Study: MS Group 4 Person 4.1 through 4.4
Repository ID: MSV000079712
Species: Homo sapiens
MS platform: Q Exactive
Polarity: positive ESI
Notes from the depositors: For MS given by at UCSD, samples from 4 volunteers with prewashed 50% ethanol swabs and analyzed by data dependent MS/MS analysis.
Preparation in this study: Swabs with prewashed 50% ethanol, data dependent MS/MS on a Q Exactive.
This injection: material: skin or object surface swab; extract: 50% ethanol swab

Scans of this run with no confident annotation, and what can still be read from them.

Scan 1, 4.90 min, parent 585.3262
83.086 ... 209 <C6H11+>
87.045 ... 367 <C4H7O2+>
89.060 ... 151 <C4H9O2+>
97.102 ... 681 <C7H13+>
107.086 ... 244 <C8H11+>
109.101 ... 131 <C8H13+>
117.091 ... 167 <C6H13O2+>
125.096 ... 1000 <C8H13O+>
153.091 ... 511 <C9H13O2+>
171.101 ... 181 <C9H15O3+>
189.112 ... 979 <C9H17O4+>
227.128 ... 924 <C12H19O4+>
245.138 ... 194 <C12H21O5+>
379.211 ... 215 <C21H31O6+>
397.222 ... 599 <C21H33O7+ loss of C9H16O4>
398.224 ... 142
567.316 ... 220 <C30H47O10+ loss of H2O>
585.325 ... 332 <precursor>
Annotation: Best ion formula, uncertain: C30H49O11+.

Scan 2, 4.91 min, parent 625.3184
83.086 ... 12
87.045 ... 9
97.102 ... 40 <C7H13+>
107.086 ... 17 <C8H11+>
125.096 ... 68 <C8H13O+>
153.091 ... 9
171.101 ... 15 <C9H15O3+>
189.112 ... 48 <C9H17O4+>
211.094 ... 243 <C9H16NaO4+>
212.097 ... 26
227.128 ... 99 <C12H19O4+>
228.131 ... 14
249.110 ... 11
415.233 ... 13 <C21H35O8+>
437.214 ... 296 <C21H34NaO8+ loss of C9H16O4>
438.217 ... 74
439.221 ... 10
625.319 ... 1000 <precursor>
Annotation: Best ion formula, uncertain: C30H50NaO12+.

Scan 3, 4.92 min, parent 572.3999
81.070 ... 50 <C6H9+>
83.086 ... 56 <C6H11+>
87.045 ... 51 <C4H7O2+>
89.060 ... 173 <C4H9O2+ (piece *CCOCCO)>
95.086 ... 100 <C7H11+>
97.102 ... 109 <C7H13+>
107.086 ... 53 <C8H11+>
109.101 ... 60 <C8H13+>
125.096 ... 178 <C8H13O+>
133.086 ... 114
185.153 ... 1000 <C11H21O2+ (piece *CCOC(=O)CCCCCCCC)>
186.157 ... 135
189.112 ... 143 <C9H17O4+>
213.112 ... 42 <C11H17O4+>
227.127 ... 222 <C12H19O4+>
385.221 ... 82
397.221 ... 51
555.327 ... 49
Annotation: Likely CCCCCCCCC(=O)OCCOCCOCCOCCOCCOCCOCCOCCOCCO (C27H54O11, [M+NH4]+).
Candidates for C27H54O11 [M+NH4]+, with the chance of each: CCCCCCCCC(=O)OCCOCCOCCOCCOCCOCCOCCOCCOCCO 0.72; none of these 0.28

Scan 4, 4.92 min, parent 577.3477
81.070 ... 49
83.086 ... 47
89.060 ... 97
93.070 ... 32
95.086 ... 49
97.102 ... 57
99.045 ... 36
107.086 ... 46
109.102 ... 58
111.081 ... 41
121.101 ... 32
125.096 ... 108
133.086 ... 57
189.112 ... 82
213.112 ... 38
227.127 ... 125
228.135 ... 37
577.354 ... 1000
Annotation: Small ions: 125.096 C8H13O+, 121.101 C9H13+, 111.081 C7H11O+, 109.102 C8H13+, 107.086 C8H11+, 99.045 C5H7O2+, 97.102 C7H13+, 95.086 C7H11+, 93.070 C7H9+, 89.060 C4H9O2+, 83.086 C6H11+, 81.070 C6H9+. Tentative formulas, best first: C31H49N2O8+ 0.35. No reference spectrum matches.

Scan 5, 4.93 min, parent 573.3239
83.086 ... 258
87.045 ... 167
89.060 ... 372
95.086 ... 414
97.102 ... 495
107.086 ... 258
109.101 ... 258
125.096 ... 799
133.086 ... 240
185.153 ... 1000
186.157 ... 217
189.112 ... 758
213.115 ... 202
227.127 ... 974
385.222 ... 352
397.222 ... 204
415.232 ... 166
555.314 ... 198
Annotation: Mass differences fit H2O to 555.314. Small ions: 125.096 C8H13O+, 109.101 C8H13+, 107.086 C8H11+, 97.102 C7H13+, 95.086 C7H11+, 89.060 C4H9O2+, 87.045 C4H7O2+, 83.086 C6H11+. No confident formula. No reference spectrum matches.

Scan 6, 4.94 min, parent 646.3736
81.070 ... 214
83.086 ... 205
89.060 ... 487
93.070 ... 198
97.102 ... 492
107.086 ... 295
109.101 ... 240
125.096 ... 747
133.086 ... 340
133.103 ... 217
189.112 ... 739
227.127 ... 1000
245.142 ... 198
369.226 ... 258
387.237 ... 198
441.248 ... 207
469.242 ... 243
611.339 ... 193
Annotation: Mass differences fit H2O + NH3 to 611.339. Small ions: 125.096 C8H13O+, 109.101 C8H13+, 107.086 C8H11+, 97.102 C7H13+, 93.070 C7H9+, 89.060 C4H9O2+, 83.086 C6H11+, 81.070 C6H9+. No confident formula. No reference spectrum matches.

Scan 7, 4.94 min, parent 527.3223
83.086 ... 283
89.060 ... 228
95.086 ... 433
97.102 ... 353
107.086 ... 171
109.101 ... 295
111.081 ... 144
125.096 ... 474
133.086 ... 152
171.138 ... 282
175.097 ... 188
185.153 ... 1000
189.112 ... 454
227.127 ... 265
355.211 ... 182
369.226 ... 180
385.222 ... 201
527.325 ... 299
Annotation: Tentative formulas, best first: C28H47O9+ 0.75. Assuming C28H47O9+: peaks explained: 385.222 C20H33O7+, 369.226 C20H33O6+, 355.211 C19H31O6+, 227.127 C12H19O4+, 189.112 C9H17O4+, 185.153 C11H21O2+, 175.097 C8H15O4+, 171.138 C10H19O2+, 125.096 C8H13O+, 111.081 C7H11O+, 109.101 C8H13+, 107.086 C8H11+, 97.102 C7H13+, 95.086 C7H11+, 89.060 C4H9O2+, 83.086 C6H11+. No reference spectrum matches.

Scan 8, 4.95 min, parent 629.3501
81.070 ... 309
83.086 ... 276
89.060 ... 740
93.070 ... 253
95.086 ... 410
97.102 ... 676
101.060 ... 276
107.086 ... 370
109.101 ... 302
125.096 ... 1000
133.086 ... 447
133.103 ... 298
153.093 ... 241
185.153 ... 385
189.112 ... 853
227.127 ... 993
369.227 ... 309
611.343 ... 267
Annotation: Mass differences fit H2O to 611.343. Small ions: 125.096 C8H13O+, 109.101 C8H13+, 107.086 C8H11+, 101.060 C5H9O2+, 97.102 C7H13+, 95.086 C7H11+, 93.070 C7H9+, 89.060 C4H9O2+, 83.086 C6H11+, 81.070 C6H9+. No confident formula. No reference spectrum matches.

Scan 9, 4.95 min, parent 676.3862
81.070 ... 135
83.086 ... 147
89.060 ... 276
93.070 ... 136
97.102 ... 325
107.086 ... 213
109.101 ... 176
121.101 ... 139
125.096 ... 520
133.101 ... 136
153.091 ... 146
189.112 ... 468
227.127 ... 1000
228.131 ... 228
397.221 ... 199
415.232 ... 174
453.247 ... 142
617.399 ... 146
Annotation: Small ions: 125.096 C8H13O+, 121.101 C9H13+, 109.101 C8H13+, 107.086 C8H11+, 97.102 C7H13+, 93.070 C7H9+, 89.060 C4H9O2+, 83.086 C6H11+, 81.070 C6H9+. No confident formula. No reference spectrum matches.

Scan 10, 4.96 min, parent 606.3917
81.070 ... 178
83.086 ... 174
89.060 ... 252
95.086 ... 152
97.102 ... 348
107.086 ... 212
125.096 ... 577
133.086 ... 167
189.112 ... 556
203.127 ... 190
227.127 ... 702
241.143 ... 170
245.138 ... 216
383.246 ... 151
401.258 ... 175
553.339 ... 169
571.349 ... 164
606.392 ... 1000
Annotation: Small ions: 125.096 C8H13O+, 107.086 C8H11+, 97.102 C7H13+, 95.086 C7H11+, 89.060 C4H9O2+, 83.086 C6H11+, 81.070 C6H9+. No confident formula. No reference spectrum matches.

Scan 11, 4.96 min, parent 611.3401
81.070 ... 92 <C6H9+>
83.086 ... 88 <C6H11+>
89.060 ... 130 <C4H9O2+>
93.070 ... 79 <C7H9+>
95.086 ... 98 <C7H11+>
97.102 ... 109 <C7H13+>
107.086 ... 107 <C8H11+>
109.101 ... 121 <C8H13+>
125.096 ... 183 <C8H13O+>
133.086 ... 89
189.112 ... 124 <C9H17O4+>
227.127 ... 194 <C12H19O4+>
261.130 ... 185 <C10H22NaO6+>
323.086 ... 103
423.239 ... 89 <C23H35O7+ loss of C7H17NaO4>
508.385 ... 88
595.326 ... 92
611.344 ... 1000 <precursor>
Annotation: Best ion formula, uncertain: C30H52NaO11+. Another ion of the same compound would help confirm this.

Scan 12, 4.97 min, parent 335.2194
81.070 ... 49 <C6H9+>
93.070 ... 34 <C7H9+>
95.086 ... 52 <C7H11+>
107.086 ... 37 <C8H11+>
109.101 ... 41 <C8H13+>
119.086 ... 29 <C9H11+>
121.101 ... 35 <C9H13+>
133.101 ... 31
135.118 ... 30
160.075 ... 39
271.205 ... 46
290.180 ... 27
291.236 ... 26
294.242 ... 28
301.221 ... 31
317.215 ... 25
319.189 ... 27 <C17H28NaO4+ loss of CH4>
335.219 ... 1000 <precursor>
Annotation: C18H32NaO4+; most likely C18H32O4 as [M+Na]+. No structure assigned. A better scan would help confirm this.

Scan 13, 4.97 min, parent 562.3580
81.071 ... 363 <C6H9+>
83.086 ... 464 <C6H11+>
89.060 ... 422 <C4H9O2+>
93.070 ... 292 <C7H9+>
95.086 ... 624 <C7H11+>
97.102 ... 522 <C7H13+>
107.086 ... 339 <C8H11+>
109.101 ... 557 <C8H13+>
111.081 ... 362 <C7H11O+>
125.096 ... 1000 <C8H13O+>
133.086 ... 271
175.097 ... 408 <C8H15O4+>
189.112 ... 730 <C9H17O4+>
213.112 ... 411 <C11H17O4+>
227.127 ... 825 <C12H19O4+>
355.211 ... 333 <C19H31O6+>
385.222 ... 445 <C20H33O7+ loss of C8H19NO3>
527.322 ... 515 <C28H47O9+ loss of H2O + NH3>
Annotation: Best ion formula, uncertain: C28H52NO10+.

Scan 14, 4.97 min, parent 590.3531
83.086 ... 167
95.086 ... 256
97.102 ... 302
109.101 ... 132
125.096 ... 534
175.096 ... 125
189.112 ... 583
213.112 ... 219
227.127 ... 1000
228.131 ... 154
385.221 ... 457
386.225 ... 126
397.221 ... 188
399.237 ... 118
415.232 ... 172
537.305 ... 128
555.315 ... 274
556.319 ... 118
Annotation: Mass differences fit H2O + NH3 to 555.315. Tentative formulas, best first: C29H52NO11+ 0.71. Assuming C29H52NO11+: assigned ions: 555.315 C29H47O10+, 537.305 C29H45O9+, 415.232 C21H35O8+, 399.237 C21H35O7+, 397.221 C21H33O7+, 385.221 C20H33O7+, 227.127 C12H19O4+, 213.112 C11H17O4+, 189.112 C9H17O4+, 175.096 C8H15O4+, 125.096 C8H13O+, 109.101 C8H13+, 97.102 C7H13+, 95.086 C7H11+, 83.086 C6H11+. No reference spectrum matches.

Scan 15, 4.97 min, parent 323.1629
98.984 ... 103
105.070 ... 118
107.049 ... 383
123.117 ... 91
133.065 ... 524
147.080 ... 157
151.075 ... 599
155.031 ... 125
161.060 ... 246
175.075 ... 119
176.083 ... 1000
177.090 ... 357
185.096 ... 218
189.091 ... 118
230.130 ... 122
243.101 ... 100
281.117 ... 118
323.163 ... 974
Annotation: Mass differences fit C3H6 to 281.117. Tentative formulas, best first: C21H23O3+ 0.58. Assuming C21H23O3+: peaks explained: 281.117 C18H17O3+, 243.101 C15H15O3+, 189.091 C12H13O2+, 185.096 C13H13O+, 177.090 C11H13O2+, 175.075 C11H11O2+, 161.060 C10H9O2+, 151.075 C9H11O2+, 147.080 C10H11O+, 133.065 C9H9O+, 123.117 C9H15+, 107.049 C7H7O+, 105.070 C8H9+. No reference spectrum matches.

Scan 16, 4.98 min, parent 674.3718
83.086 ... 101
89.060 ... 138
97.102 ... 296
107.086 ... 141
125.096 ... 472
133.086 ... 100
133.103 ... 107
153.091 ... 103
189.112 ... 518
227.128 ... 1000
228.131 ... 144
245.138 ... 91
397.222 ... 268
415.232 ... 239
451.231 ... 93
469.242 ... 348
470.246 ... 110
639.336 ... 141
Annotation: Mass differences fit H2O + NH3 to 639.336. Small ions: 125.096 C8H13O+, 107.086 C8H11+, 97.102 C7H13+, 89.060 C4H9O2+, 83.086 C6H11+. No confident formula. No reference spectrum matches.

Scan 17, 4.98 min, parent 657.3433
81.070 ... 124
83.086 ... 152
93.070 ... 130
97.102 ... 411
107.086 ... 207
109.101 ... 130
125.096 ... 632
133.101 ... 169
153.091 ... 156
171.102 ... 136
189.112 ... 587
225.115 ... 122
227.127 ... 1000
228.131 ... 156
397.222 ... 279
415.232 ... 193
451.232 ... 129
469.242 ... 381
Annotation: Small ions: 171.102 C9H15O3+, 125.096 C8H13O+, 109.101 C8H13+, 107.086 C8H11+, 97.102 C7H13+, 93.070 C7H9+, 83.086 C6H11+, 81.070 C6H9+. No confident formula. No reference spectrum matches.

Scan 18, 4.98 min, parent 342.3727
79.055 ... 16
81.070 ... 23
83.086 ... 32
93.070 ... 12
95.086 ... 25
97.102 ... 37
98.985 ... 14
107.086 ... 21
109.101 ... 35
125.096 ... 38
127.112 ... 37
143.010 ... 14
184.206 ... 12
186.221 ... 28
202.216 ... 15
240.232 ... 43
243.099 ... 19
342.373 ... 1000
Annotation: Best ion formula, uncertain: C22H48NO+.

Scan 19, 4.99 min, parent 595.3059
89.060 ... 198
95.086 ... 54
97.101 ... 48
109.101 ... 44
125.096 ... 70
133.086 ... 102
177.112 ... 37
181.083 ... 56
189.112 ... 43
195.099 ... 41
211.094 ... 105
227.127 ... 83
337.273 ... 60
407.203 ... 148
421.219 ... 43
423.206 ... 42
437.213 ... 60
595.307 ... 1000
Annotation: Small ions: 125.096 C8H13O+, 109.101 C8H13+, 97.101 C7H13+, 95.086 C7H11+, 89.060 C4H9O2+. No confident formula. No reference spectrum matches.

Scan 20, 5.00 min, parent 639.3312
81.070 ... 48 <C6H9+>
83.086 ... 46 <C6H11+>
89.060 ... 199 <C4H9O2+>
95.086 ... 53 <C7H11+>
97.102 ... 82 <C7H13+>
107.086 ... 75 <C8H11+>
109.101 ... 60 <C8H13+>
125.096 ... 98 <C8H13O+>
133.086 ... 107
189.112 ... 73 <C9H17O4+>
211.094 ... 136 <C9H16NaO4+>
225.113 ... 64 <C12H17O4+>
227.127 ... 149 <C12H19O4+>
303.093 ... 114 <C9H19O11+>
437.214 ... 74 <C21H34NaO8+>
451.230 ... 149 <C22H36NaO8+ loss of C9H16O4>
596.436 ... 87
639.334 ... 1000 <precursor>
Annotation: Best ion formula, uncertain: C31H52NaO12+.

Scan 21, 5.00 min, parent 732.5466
85.102 ... 152 <C6H13+>
87.045 ... 150 <C4H7O2+>
89.060 ... 908 <C4H9O2+>
97.102 ... 46 <C7H13+>
99.081 ... 68 <C6H11O+>
101.096 ... 47 <C6H13O+>
115.076 ... 160 <C6H11O2+>
117.091 ... 1000 <C6H13O2+>
118.094 ... 62
125.096 ... 66 <C8H13O+>
133.086 ... 490
175.133 ... 410 <C9H19O3+>
177.112 ... 174 <C8H17O4+>
189.112 ... 62 <C9H17O4+>
215.200 ... 67 <C13H27O2+>
227.128 ... 89 <C12H19O4+>
233.174 ... 148 <C12H25O4+>
447.346 ... 67
Annotation: Tentatively PPG (12), CC(O)COC(C)COC(C)COC(C)COC(C)COC(C)COC(C)COC(C)COC(C)COC(C)COC(C)COC(C)CO (C36H74O13, [M+NH4]+).
Candidates for C36H74O13 [M+NH4]+, with the chance of each: PPG (12), CC(O)COC(C)COC(C)COC(C)COC(C)COC(C)COC(C)COC(C)COC(C)COC(C)COC(C)COC(C)CO 0.67; OCCCOCCCOCCCOCCCOCCCOCCCOCCCOCCCOCCCOCCCOCCCOCCCO 0.05; none of these 0.28

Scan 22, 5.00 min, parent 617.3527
81.070 ... 184 <C6H9+>
83.086 ... 218 <C6H11+>
89.060 ... 476 <C4H9O2+>
97.102 ... 416 <C7H13+>
107.086 ... 227 <C8H11+>
121.101 ... 194 <C9H13+>
125.096 ... 611 <C8H13O+>
133.086 ... 287
153.091 ... 215 <C9H13O2+>
189.112 ... 639 <C9H17O4+>
203.127 ... 213 <C10H19O4+>
213.112 ... 199 <C11H17O4+>
227.128 ... 1000 <C12H19O4+>
241.143 ... 342 <C13H21O4+>
411.237 ... 454 <C22H35O7+>
415.232 ... 213 <C21H35O8+>
429.248 ... 341 <C22H37O8+ loss of C9H16O4>
581.331 ... 199 <C31H49O10+ loss of 2 H2O>
Annotation: Best ion formula, uncertain: C31H53O12+.

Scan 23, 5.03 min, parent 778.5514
85.102 ... 167 <C6H13+>
87.045 ... 129 <C4H7O2+>
89.060 ... 1000 <C4H9O2+>
90.063 ... 40
117.091 ... 104 <C6H13O2+>
127.148 ... 35
131.070 ... 41 <C6H11O3+>
133.086 ... 500
134.089 ... 36
161.117 ... 25
171.174 ... 40
175.097 ... 27
177.112 ... 172 <C8H17O4+>
215.200 ... 77 <C13H27O2+>
221.138 ... 35
259.227 ... 45 <C15H31O3+>
761.525 ... 22
778.552 ... 42 <precursor>
Annotation: [M+NH4]+ of C37H76O15; a weak lead is CCCCCCCCCOCCOCCOCCOCCOCCOCCOCCOCCOCCOCCOCCOCCOCCOCCO or something close to it.
Candidates for C37H76O15 [M+NH4]+, with the chance of each: CCCCCCCCCOCCOCCOCCOCCOCCOCCOCCOCCOCCOCCOCCOCCOCCOCCO 0.38; none of these 0.62

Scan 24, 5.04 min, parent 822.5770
85.102 ... 185 <C6H13+>
87.045 ... 151 <C4H7O2+>
89.060 ... 1000 <C4H9O2+>
90.063 ... 41
117.091 ... 114 <C6H13O2+>
127.148 ... 34
131.070 ... 42 <C6H11O3+>
133.086 ... 523
134.089 ... 33
161.117 ... 28
171.174 ... 47 <C11H23O+>
175.097 ... 28
177.112 ... 176 <C8H17O4+>
215.200 ... 70 <C13H27O2+>
221.138 ... 36
259.227 ... 44 <C15H31O3+>
447.346 ... 28
822.580 ... 44 <precursor>
Annotation: [M+NH4]+ of C39H80O16; a weak lead is CCCCCCCCCOCCOCCOCCOCCOCCOCCOCCOCCOCCOCCOCCOCCOCCOCCOCCO or something close to it. Likely class: Organooxygen compounds.
Candidates for C39H80O16 [M+NH4]+, with the chance of each: CCCCCCCCCOCCOCCOCCOCCOCCOCCOCCOCCOCCOCCOCCOCCOCCOCCOCCO 0.34; CCCCCCC(C)COCCOCCOCCOCCOCCOCCOCCOCCOCCOCCOCCOCCOCCOCCOCCO (in silico) 0.03; none of these 0.63

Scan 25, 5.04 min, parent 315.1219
105.034 ... 204 <C7H5O+>
149.060 ... 1000 <C9H9O2+ loss of C9H10O3>
150.063 ... 120
Annotation: Tentatively Diethylene glycol dibenzoate, O=C(OCCOCCOC(=O)c1ccccc1)c1ccccc1 (C18H18O5, [M+H]+).
Candidates for C18H18O5 [M+H]+, with the chance of each: Diethylene glycol dibenzoate, O=C(OCCOCCOC(=O)c1ccccc1)c1ccccc1 0.54; none of these 0.46
